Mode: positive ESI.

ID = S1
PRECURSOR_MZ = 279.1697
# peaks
50.4331 [5] / 69.6598 [4] / 69.8095 [5] / 70.0651 [100] C4H8N+ / 70.8364 [4] /
76.3402 [5] / 78.6330 [5] / 86.0963 [55] C5H12N+ / 120.0806 [87] C8H10N+ / 228.4124 [19]
END
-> Likely formula C15H22N2O3 ([M+H]+, ion C15H23N2O3+). (p = 0.99). Elutes at 4.0 min. Energy setting: 50.
Structure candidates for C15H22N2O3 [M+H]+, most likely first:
- 0.06 H-Leu-Phe-OH, CC(C)CC(N)C(=O)NC(Cc1ccccc1)C(=O)O
- 0.05 H-Ile-Phe, CCC(C)C(N)C(=O)NC(Cc1ccccc1)C(=O)O
- 0.05 Phenylalanylisoleucine, CCC(C)C(NC(=O)C(N)Cc1ccccc1)C(=O)O
- 0.04 H-Phe-Leu-OH, CC(C)CC(NC(=O)C(N)Cc1ccccc1)C(=O)O
- 0.80 something else

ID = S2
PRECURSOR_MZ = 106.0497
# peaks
42.0338 [10] C2H4N+ (CH2O2 + H2O lost) / 60.0443 [100] C2H6NO+ (CH2O2 lost) / 60.1063 [7] / 106.0497 [6] C3H8NO3+ (precursor)
END
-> Likely formula C3H7NO3 ([M+H]+, ion C3H8NO3+). (p = 1.00). Elutes at 4.3 min. Energy setting: 50.
Structure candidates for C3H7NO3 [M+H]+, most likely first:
- 0.37 SERINE, NC(CO)C(=O)O
- 0.63 something else

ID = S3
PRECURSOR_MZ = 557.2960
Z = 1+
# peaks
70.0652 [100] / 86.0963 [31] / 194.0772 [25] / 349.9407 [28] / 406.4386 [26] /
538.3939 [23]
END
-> Formula candidates: C35H39F2N2O2+ (57% of fragment height). Low-mass fragments fit 86.0963 C5H12N+, 70.0652 C4H8N+. Commonly read as 86.0963 (leucine or isoleucine immonium), 70.0652 (proline immonium), though other structures fit. Elutes at 4.7 min. Energy setting: 50.

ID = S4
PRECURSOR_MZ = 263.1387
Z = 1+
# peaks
70.0650 [100] C4H8N+
END
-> Best ion formula, uncertain: C14H19N2O3+. A better scan would help confirm this. (p = 0.75). Elutes at 4.7 min. Energy setting: 50.
Structure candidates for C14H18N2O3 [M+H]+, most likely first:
- 0.20 Prolylyphenylalanine, O=C(O)C(Cc1ccccc1)NC(=O)C1CCCN1
- 0.80 something else

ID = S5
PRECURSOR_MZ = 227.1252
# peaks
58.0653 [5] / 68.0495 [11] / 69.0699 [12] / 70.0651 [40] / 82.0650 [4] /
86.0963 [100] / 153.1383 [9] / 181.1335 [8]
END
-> Formula candidates: C8H15N6O2+ (72% of fragment height). Low-mass fragments fit 153.1383 C9H17N2+, 86.0963 C5H12N+, 70.0651 C4H8N+, 69.0699 C5H9+, 68.0495 C4H6N+. Commonly read as 86.0963 (leucine or isoleucine immonium), 70.0651 (proline immonium), though other structures fit. The spectrum may be mixed. Elutes at 3.2 min. Energy setting: 50.

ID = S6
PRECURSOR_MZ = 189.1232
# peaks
68.6462 [20] / 72.0808 [54] C4H10N+ / 86.0965 [100] C5H12N+ / 87.2858 [16] / 126.4776 [19]
END
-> Likely formula C8H16N2O3 ([M+H]+, ion C8H17N2O3+). Likely class: Carboxylic acids and derivatives. (p = 0.96). Elutes at 4.1 min. Energy setting: 50.

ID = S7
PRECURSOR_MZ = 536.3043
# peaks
195.0747 [31] / 248.1376 [11] C11H19N3NaO2+ / 276.1324 [13] C12H19N3NaO3+ / 294.1427 [78] C12H21N3NaO4+ / 347.2065 [12] /
393.2095 [81] C17H30N4NaO5+ / 437.2361 [29] C19H34N4NaO6+ (C5H9NO lost) / 492.2771 [100] / 493.2803 [11] / 525.9149 [10] /
536.3036 [36] C24H43N5NaO7+ (precursor)
END
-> Likely formula C24H43N5O7 ([M+Na]+, ion C24H43N5NaO7+). (p = 0.95). Elutes at 4.4 min. Energy setting: 50.
Structure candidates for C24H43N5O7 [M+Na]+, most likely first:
- 0.08 CC(C)C(N)C(=O)N1CCCC1C(=O)NC(C(=O)NC(C(=O)NC(C(=O)O)C(C)C)C(C)C)C(C)O (in silico)
- 0.08 CC(C)C(NC(=O)C(NC(=O)C(NC(=O)C(NC(=O)C1CCCN1)C(C)O)C(C)C)C(C)C)C(=O)O (in silico)
- 0.84 something else

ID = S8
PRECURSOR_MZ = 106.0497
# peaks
42.0337 [7] C2H4N+ (CH2O2 + H2O lost) / 47.0377 [10] / 60.0443 [100] C2H6NO+ (CH2O2 lost) / 60.0807 [27] / 88.0397 [8] C3H6NO2+ (H2O lost)
END
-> Tentatively SERINE, NC(CO)C(=O)O or a related isomer (C3H7NO3, [M+H]+). (p = 0.51). Elutes at 3.4 min. Energy setting: 50.
Structure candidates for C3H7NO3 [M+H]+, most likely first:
- 0.41 SERINE, NC(CO)C(=O)O
- 0.59 something else

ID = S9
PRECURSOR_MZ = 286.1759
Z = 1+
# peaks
60.0557 [14] / 69.0335 [12] C4H5O+ / 69.0699 [10] C5H9+ / 70.0650 [100] C4H8N+ / 71.0493 [14] C4H7O+ /
71.0686 [13] / 86.0599 [68] C4H8NO+ / 86.0966 [18] C5H12N+ / 87.0441 [8] C4H7O2+ / 97.0284 [12] C5H5O2+ /
110.0712 [9] C5H8N3+ / 111.0554 [18] C5H7N2O+ / 114.0549 [13] C5H8NO2+ / 126.0552 [11] C6H8NO2+ / 128.0817 [32] C5H10N3O+ /
153.1383 [34] C9H17N2+ / 156.0766 [8] C6H10N3O2+ / 174.0871 [85] C6H12N3O3+ / 181.1332 [34] C10H17N2O+ / 182.1176 [28] C10H16NO2+ /
227.1390 [26] C11H19N2O3+ (C2H5NO lost) / 228.1232 [12] C11H18NO4+ (C2H6N2 lost)
END
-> Best ion formula, uncertain: C13H24N3O4+. (p = 0.53). Elutes at 4.7 min. Energy setting: 50.

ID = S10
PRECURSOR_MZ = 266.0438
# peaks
55.0542 [15] C4H7+ / 56.0494 [9] C3H6N+ / 68.0495 [24] C4H6N+ / 70.0650 [8] C4H8N+ / 72.0806 [100] C4H10N+ /
73.0840 [49] / 80.0494 [21] C5H6N+ / 82.0652 [26] C5H8N+ / 96.9990 [8] / 97.0760 [18] C5H9N2+ /
104.0573 [8] / 115.0867 [7] C5H11N2O+ / 120.0806 [66] / 121.0844 [64] / 141.0661 [23] C6H9N2O2+ /
186.0874 [29] C7H12N3O3+ (SO3 lost) / 236.0957 [7]
END
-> Tentatively Avibactam, NC(=O)C1CCC2CN1C(=O)N2OS(=O)(=O)O or a related isomer (C7H11N3O6S, [M+H]+). (p = 0.60) The spectrum may be mixed. Elutes at 3.4 min. Energy setting: 50.
Structure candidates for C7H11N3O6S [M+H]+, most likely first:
- 0.36 Avibactam, NC(=O)C1CCC2CN1C(=O)N2OS(=O)(=O)O
- 0.07 O=C(NS(=O)(=O)O)C1CCC2CN1C(=O)N2O
- 0.04 O=CNC1CCC2CN1C(=O)N2OS(=O)(=O)O
- 0.53 something else

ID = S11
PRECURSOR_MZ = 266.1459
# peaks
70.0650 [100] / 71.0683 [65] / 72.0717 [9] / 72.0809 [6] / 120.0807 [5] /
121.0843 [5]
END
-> Low-mass fragments fit 72.0809 C4H10N+, 70.0650 C4H8N+. Commonly read as 70.0650 (proline immonium), though other structures fit. Elutes at 4.8 min. Energy setting: 50.

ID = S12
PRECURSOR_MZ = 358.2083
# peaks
56.0496 [32] C3H6N+ / 69.0701 [9] C5H9+ / 70.0650 [100] C4H8N+ / 84.0440 [11] C4H6NO+ / 86.0962 [41] C5H12N+ /
98.0968 [15] C6H12N+ / 112.0871 [10] C5H10N3+ / 112.1122 [45] C7H14N+ / 127.0673 [7] / 141.1023 [16] C7H13N2O+ /
158.0931 [8] C6H12N3O2+ / 175.1191 [10] C6H15N4O2+ / 297.1931 [9] / 314.2200 [20]
END
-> Likely formula C15H27N5O5 ([M+H]+, ion C15H28N5O5+). (p = 0.81). Elutes at 4.5 min. Energy setting: 50.

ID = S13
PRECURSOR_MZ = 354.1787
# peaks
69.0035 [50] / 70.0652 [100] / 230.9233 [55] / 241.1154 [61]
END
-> The ion is C15H29KN3O4+. Another ion of the same compound would help confirm this. Elutes at 3.8 min. Energy setting: 50.

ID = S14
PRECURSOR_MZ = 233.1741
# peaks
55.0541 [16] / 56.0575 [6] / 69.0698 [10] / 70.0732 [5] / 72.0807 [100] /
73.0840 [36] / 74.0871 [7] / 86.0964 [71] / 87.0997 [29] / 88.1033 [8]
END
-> Low-mass fragments fit 86.0964 C5H12N+, 72.0807 C4H10N+, 69.0698 C5H9+, 55.0541 C4H7+. Commonly read as 86.0964 (leucine or isoleucine immonium), though other structures fit. Elutes at 3.8 min. Energy setting: 50.

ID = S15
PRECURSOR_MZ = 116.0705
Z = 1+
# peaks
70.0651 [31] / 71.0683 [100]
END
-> Likely formula C5H9NO2 ([M+H]+, ion C5H10NO2+). Much of the strong signal is not assigned to this ion. Elutes at 4.9 min. Energy setting: 50.

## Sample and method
Species: Escherichia coli
MS platform: Thermo Orbitrap Exploris 240
This injection: material: culture supernatant; dose: 4x MIC; time: 2 h; strain: clinical isolate
Data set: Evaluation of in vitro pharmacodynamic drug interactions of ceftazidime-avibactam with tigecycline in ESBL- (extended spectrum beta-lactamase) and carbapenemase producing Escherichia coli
